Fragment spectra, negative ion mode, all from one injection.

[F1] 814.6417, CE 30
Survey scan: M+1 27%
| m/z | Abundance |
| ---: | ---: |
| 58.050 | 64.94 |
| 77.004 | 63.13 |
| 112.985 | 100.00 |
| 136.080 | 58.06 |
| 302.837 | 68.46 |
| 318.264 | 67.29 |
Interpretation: Ion formula probably C46H88NO10-. Some main peaks are unassigned, so the spectrum may be mixed. Observed at 15.3 min.

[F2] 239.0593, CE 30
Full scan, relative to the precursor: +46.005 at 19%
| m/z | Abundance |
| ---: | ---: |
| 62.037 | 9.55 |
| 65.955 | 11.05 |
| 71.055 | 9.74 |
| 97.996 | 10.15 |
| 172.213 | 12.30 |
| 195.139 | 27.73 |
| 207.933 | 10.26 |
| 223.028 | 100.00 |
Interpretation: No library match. Ranked ion formulas (unconfirmed): C8H15O6S-, score 0.38; C11H12ClN2O2-, score 0.10. Observed at 15.3 min.

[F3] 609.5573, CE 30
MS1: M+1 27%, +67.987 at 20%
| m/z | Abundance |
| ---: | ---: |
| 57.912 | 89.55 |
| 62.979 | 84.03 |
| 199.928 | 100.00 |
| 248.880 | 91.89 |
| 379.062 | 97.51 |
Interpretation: Likely inorganic or metal-containing ion. Observed at 15.3 min.

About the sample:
Mass spectrometer: Thermo Q Exactive HF-X Orbitrap
Preparation in this study: Cells treated 24 h, MTBE/methanol lipid extraction with SPLASH LIPIDOMIX internal standard; reversed phase C30 LC, Q Exactive HF-X, polarity switching, MS 200-1400 m/z.
Run type: pooled QC
Method: data-dependent MS2, negative mode
Run details: chromatography: Reversed phase; Thermo Accucore C30 (150 x 2.1mm,2.6um); material: Hep3B Cells
Project: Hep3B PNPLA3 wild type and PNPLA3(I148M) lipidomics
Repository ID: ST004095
